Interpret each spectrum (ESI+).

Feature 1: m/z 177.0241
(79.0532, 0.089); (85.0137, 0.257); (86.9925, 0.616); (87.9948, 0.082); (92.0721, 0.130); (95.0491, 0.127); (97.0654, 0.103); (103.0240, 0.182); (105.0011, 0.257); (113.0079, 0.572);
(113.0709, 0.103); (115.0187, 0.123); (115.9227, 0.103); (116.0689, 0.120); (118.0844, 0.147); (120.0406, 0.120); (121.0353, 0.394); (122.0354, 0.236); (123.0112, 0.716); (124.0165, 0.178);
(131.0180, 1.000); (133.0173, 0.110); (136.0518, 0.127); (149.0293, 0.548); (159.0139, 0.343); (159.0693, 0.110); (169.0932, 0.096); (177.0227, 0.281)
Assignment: Neutral losses: H2O to 159.0139, CO to 149.0293, CH2O2 to 131.0180, CH2O2 + H2O to 113.0079. Fragments with one fitting formula: 97.0654 C6H9O+. Retention 25 s.

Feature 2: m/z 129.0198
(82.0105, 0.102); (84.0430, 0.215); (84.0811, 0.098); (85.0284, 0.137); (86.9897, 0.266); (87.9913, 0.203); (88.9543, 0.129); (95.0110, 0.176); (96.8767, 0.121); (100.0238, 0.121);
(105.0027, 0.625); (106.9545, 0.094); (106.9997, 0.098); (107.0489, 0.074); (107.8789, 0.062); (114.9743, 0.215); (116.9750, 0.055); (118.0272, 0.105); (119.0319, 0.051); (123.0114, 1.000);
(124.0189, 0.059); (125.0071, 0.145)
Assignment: Fragments with one fitting formula: 85.0284 C4H5O2+. Retention 26 s.

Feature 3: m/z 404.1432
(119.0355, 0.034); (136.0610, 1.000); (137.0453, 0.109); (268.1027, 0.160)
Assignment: Tentative formulas, best first: C23H22N3O2S+ (100% of fragment height). Retention 28 s.

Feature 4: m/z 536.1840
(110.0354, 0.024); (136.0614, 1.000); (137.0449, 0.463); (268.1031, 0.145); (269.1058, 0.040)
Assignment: Tentative formulas, best first: C26H29F3N3O4S+ (92% of fragment height). Retention 32 s.

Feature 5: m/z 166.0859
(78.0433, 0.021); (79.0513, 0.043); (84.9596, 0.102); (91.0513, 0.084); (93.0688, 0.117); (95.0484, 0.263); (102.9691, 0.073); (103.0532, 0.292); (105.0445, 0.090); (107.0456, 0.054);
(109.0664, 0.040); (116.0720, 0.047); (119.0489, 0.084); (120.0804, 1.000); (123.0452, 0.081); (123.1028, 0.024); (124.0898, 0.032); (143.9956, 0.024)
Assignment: Likely Phenylalanine, NC(Cc1ccccc1)C(=O)O (C9H11NO2, [M+H]+). This scan alone may not settle the call. Estimated probability 0.85. Retention 35 s.
Possible structures for C9H11NO2 [M+H]+ (probability): Phenylalanine, NC(Cc1ccccc1)C(=O)O: 85% | other: 15%
Fragment ions: m/z 93.0688 C7H9+ | m/z 95.0484 C6H7O+ | m/z 103.0532 C8H7+ | m/z 119.0489 C8H7O+ | m/z 120.0804 C8H10N+ phenylalanine immonium

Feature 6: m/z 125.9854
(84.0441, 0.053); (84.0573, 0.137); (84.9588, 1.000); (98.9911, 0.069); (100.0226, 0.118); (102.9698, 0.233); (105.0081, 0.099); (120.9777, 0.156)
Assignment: Likely calcium adduct ion: CaC3H4NO2+. Estimated probability 0.89. Retention 42 s.

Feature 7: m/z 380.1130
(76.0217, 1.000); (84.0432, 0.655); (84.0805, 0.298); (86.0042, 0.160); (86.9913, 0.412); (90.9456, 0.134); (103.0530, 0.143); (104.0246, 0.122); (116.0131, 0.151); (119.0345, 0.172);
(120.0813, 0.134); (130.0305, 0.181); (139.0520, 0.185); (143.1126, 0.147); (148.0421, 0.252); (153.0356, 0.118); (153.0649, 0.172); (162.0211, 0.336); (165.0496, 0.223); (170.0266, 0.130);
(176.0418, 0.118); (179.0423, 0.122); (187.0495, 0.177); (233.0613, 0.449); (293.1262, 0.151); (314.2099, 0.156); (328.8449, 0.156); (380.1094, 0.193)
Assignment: Fragments with one fitting formula: 120.0813 C8H10N+, 84.0805 C5H10N+. Retention 47 s.

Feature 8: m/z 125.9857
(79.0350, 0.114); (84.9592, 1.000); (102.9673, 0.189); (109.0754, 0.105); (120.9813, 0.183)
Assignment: Likely calcium adduct ion: CaC3H4NO2+. Estimated probability 0.89. Retention 64 s.

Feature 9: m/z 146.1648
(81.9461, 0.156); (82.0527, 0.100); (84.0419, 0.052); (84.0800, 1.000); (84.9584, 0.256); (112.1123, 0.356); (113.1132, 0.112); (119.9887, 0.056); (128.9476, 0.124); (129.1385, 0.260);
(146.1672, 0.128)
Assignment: Composition C7H20N3+; not identified further. Some main peaks are unassigned, so the spectrum may be mixed. Retention 77 s.

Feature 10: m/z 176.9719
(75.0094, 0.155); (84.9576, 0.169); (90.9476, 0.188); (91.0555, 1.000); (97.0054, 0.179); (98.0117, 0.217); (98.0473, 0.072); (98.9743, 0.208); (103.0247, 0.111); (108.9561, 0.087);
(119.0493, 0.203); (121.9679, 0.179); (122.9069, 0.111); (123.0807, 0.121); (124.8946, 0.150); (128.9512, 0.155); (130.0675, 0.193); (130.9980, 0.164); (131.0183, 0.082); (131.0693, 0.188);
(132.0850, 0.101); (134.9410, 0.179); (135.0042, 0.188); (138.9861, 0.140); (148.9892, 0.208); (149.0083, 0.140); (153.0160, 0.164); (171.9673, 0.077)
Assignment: Neutral losses: HPO3 to 97.0054. Retention 99 s.

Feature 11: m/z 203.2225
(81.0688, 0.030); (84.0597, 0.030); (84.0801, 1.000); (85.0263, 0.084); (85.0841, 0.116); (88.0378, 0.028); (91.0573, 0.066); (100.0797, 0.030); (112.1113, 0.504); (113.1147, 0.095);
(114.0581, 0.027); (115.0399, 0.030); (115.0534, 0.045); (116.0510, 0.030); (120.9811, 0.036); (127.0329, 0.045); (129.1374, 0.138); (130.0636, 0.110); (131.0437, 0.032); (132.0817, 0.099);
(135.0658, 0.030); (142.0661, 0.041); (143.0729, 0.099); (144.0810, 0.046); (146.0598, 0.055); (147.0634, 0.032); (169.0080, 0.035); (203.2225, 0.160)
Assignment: Likely Spermine, NCCCNCCCCNCCCN (C10H26N4, [M+H]+). This scan alone may not settle the call. Estimated probability 0.83. Retention 130 s.
Possible structures for C10H26N4 [M+H]+ (probability): Spermine, NCCCNCCCCNCCCN: 83% | other: 17%
Fragment ions: m/z 84.0801 C5H10N+ | m/z 129.1374 C7H17N2+ | m/z 203.2225 C10H27N4+ precursor

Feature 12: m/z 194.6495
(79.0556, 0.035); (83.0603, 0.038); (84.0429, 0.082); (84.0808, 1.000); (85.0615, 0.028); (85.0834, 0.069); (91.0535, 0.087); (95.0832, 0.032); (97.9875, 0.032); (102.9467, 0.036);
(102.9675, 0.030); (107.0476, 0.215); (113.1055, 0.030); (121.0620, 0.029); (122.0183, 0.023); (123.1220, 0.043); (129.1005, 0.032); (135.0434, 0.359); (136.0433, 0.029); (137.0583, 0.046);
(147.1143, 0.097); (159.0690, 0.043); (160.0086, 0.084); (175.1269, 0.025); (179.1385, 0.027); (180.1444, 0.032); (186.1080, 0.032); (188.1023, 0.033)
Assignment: Not annotated. Retention 130 s.

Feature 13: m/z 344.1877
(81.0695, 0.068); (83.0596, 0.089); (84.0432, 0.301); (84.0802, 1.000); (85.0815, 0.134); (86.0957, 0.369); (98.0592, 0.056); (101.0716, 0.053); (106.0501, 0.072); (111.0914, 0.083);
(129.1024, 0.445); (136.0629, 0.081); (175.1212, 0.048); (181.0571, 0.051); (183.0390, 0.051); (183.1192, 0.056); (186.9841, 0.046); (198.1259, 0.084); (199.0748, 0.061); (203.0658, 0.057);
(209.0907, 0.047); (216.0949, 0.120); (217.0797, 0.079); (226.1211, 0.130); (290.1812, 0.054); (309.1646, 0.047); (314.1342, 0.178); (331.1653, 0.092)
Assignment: Fragments with one fitting formula: 129.1024 C6H13N2O+, 111.0914 C6H11N2+, 101.0716 C4H9N2O+, 86.0957 C5H12N+, 84.0802 C5H10N+, 81.0695 C6H9+. Retention 132 s.

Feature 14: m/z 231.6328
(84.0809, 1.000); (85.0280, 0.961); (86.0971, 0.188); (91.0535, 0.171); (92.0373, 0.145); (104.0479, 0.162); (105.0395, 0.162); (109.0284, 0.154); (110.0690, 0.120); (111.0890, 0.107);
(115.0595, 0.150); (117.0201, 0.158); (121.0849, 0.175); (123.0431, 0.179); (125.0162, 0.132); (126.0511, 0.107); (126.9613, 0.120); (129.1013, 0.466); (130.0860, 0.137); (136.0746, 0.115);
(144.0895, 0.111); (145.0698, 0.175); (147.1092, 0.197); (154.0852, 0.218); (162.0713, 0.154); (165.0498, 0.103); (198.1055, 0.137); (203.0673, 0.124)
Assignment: Unassigned. Retention 132 s.

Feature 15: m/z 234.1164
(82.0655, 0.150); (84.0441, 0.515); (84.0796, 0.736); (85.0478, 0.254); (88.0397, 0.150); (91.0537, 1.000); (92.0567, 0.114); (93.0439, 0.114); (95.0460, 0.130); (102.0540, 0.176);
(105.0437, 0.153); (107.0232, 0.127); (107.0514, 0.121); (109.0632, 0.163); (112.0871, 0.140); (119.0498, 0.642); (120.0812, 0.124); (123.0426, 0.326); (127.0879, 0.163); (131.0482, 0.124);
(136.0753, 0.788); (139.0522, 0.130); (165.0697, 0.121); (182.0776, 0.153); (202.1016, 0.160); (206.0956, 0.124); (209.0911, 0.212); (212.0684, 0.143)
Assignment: Fragments with one fitting formula: 102.0540 C4H8NO2+, 88.0397 C3H6NO2+, 84.0796 C5H10N+, 84.0441 C4H6NO+, 82.0655 C5H8N+. Tentative formulas, best first: C10H20NO3S+ (69% of fragment height). Retention 134 s.

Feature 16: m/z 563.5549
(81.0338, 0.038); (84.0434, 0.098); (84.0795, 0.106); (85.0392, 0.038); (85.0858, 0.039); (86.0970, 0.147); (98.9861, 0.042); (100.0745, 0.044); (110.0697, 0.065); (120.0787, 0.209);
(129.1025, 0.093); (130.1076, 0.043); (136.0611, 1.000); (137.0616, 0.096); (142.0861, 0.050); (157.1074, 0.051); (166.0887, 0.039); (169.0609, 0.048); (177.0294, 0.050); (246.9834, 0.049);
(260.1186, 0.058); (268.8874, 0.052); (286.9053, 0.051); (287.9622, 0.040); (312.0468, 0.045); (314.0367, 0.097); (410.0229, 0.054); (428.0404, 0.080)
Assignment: Fragments with one fitting formula: 129.1025 C6H13N2O+, 86.0970 C5H12N+, 84.0795 C5H10N+. Retention 134 s.

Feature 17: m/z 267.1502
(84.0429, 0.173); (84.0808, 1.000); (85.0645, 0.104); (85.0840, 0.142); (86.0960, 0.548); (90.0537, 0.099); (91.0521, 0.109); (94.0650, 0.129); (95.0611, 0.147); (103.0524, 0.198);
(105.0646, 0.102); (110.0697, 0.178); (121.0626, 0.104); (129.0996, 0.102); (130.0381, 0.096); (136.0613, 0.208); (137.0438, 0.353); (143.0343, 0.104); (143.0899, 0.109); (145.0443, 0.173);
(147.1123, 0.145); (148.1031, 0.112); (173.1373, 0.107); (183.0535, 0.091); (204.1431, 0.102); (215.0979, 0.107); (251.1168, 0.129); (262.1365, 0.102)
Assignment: Fragments with one fitting formula: 173.1373 C7H17N4O+, 95.0611 C5H7N2+, 94.0650 C6H8N+, 86.0960 C5H12N+, 84.0808 C5H10N+. Retention 134 s.

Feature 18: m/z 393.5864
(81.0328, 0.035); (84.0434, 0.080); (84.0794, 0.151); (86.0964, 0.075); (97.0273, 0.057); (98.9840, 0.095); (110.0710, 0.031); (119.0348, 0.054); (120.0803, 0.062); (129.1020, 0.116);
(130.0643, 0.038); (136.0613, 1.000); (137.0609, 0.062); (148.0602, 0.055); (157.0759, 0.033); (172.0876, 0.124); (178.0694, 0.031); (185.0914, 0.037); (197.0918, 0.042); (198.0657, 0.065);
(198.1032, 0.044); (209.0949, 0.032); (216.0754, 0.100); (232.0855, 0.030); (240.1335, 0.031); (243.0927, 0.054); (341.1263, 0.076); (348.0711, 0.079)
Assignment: Fragments with one fitting formula: 120.0803 C8H10N+, 86.0964 C5H12N+, 84.0794 C5H10N+. Retention 137 s.

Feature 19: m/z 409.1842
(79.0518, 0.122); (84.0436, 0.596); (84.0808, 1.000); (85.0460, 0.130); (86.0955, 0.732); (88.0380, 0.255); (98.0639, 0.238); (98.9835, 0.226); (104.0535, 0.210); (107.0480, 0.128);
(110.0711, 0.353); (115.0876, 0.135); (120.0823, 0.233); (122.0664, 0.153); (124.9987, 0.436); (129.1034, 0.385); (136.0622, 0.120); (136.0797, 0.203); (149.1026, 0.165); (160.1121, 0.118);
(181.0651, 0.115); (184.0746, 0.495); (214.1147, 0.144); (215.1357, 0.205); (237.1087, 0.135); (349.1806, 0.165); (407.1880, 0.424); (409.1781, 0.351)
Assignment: Fragments with one fitting formula: 160.1121 C11H14N+, 88.0380 C3H6NO2+, 86.0955 C5H12N+, 84.0808 C5H10N+. Retention 138 s.

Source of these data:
Organism: Mus musculus
Mass spectrometer: maXis
Preparation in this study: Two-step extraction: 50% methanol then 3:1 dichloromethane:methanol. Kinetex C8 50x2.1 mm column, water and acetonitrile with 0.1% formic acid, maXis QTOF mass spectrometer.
Material: heart tissue
Health: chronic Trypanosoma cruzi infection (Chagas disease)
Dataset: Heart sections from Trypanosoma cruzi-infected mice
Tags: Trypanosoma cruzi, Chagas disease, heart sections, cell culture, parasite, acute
